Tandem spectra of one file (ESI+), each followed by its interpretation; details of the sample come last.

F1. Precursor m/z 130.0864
55.055 (7, C4H7+), 56.050 (10, C3H6N+), 57.070 (7, C4H9+), 60.045 (9, C2H6NO+), 67.055 (13, C5H7+), 69.070 (11, C5H9+), 70.066 (6, C4H8N+), 71.050 (6, C4H7O+), 72.081 (6, C4H10N+), 74.097 (10, C4H12N+), 83.049 (14, C5H7O+), 84.045 (29, C4H6NO+), 84.081 (63, C5H10N+), 84.960 (7), 85.029 (7, C4H5O2+), 86.060 (14, C4H8NO+), 87.004 (11), 88.076 (14, C4H10NO+), 88.953 (47), 89.940 (10), 94.065 (9, C6H8N+), 95.049 (10, C6H7O+), 97.008 (20), 102.022 (7), 102.091 (15, C5H12NO+), 107.950 (12), 112.076 (37, C6H10NO+), 130.086 (100, C6H12NO2+ precursor)
Interpretation: Ion C6H12NO2+, likely [M+H]+ of C6H11NO2; structure open. Estimated probability 0.81. RT = 2.6 min

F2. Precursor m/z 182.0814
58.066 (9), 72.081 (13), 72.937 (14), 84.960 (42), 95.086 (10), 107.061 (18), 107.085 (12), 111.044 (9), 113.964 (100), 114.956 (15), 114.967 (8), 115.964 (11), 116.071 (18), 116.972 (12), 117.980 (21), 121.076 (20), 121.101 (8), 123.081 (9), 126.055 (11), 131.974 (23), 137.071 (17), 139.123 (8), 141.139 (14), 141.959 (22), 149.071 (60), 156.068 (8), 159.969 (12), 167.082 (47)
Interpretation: Best ion formula, uncertain: C9H12NO3+. Another ion of the same compound would help confirm this. Some main peaks are unassigned, so the spectrum may be mixed. RT = 2.7 min

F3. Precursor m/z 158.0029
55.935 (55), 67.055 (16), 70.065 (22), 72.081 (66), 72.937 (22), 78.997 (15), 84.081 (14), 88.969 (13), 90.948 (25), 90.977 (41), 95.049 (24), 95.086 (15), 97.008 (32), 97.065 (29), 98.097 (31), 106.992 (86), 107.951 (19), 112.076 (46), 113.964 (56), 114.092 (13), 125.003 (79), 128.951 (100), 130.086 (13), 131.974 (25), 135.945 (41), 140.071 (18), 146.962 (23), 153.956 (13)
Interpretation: Probably not a sample metabolite as such: iron adduct ion, FeC5H10O2+. A better scan would help confirm this. Estimated probability 0.95. RT = 2.7 min

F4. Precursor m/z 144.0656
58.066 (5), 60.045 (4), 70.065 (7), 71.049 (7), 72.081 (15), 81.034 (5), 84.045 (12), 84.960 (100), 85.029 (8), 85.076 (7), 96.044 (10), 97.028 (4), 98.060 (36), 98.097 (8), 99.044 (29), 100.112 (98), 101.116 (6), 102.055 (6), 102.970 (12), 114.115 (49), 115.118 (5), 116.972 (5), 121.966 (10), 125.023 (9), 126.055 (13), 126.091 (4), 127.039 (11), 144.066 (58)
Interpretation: The ion is C6H10NO3+. Some main peaks are unassigned, so the spectrum may be mixed. RT = 2.7 min

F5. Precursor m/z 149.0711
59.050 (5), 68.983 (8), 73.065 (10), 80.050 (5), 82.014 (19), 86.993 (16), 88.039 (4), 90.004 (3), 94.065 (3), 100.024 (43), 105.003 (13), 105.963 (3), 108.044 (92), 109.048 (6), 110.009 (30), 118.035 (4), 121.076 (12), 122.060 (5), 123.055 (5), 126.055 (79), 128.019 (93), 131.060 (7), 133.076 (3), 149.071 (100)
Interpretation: Best ion formula, uncertain: C8H9N2O+. A better scan would help confirm this. Some main peaks are unassigned, so the spectrum may be mixed. RT = 2.7 min

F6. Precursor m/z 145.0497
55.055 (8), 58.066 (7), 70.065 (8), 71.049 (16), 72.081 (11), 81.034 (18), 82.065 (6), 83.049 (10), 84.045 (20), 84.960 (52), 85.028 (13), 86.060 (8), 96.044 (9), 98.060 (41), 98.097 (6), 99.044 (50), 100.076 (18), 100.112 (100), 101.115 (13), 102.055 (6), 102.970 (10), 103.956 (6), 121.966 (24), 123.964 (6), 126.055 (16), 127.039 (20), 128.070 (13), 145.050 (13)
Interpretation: The ion is C6H9O4+. Some main peaks are unassigned, so the spectrum may be mixed. RT = 2.7 min

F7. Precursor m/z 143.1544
55.055 (5, C4H7+), 70.065 (9, C4H8N+), 71.050 (7), 72.081 (22, C4H10N+), 81.034 (5), 84.045 (9), 84.960 (93), 85.028 (6), 85.076 (6, C4H9N2+), 86.097 (4), 96.044 (7), 97.029 (7), 98.060 (31), 98.097 (7, C6H12N+), 99.044 (14), 100.112 (100, C6H14N+), 101.116 (7), 102.055 (4), 102.970 (14), 114.115 (86), 115.119 (6), 116.972 (4), 120.024 (4), 121.966 (6), 125.023 (14), 126.055 (15), 127.039 (7), 143.154 (14, C8H19N2+ precursor)
Interpretation: Ion C8H19N2+, likely [M+H]+ of C8H18N2; structure open. Estimated probability 0.81. RT = 2.8 min

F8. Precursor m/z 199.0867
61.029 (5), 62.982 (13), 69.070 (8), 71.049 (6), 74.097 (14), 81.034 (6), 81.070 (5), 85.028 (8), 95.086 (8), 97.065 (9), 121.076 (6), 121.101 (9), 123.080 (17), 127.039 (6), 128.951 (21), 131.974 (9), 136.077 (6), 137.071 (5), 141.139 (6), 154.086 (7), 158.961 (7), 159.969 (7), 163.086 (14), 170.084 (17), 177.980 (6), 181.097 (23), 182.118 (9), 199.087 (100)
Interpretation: Best ion formula, uncertain: C12H11N2O+. A better scan would help confirm this. RT = 2.8 min

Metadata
MS platform: Q Exactive
Run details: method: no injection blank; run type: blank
Keywords: Human milk, Breastmilk
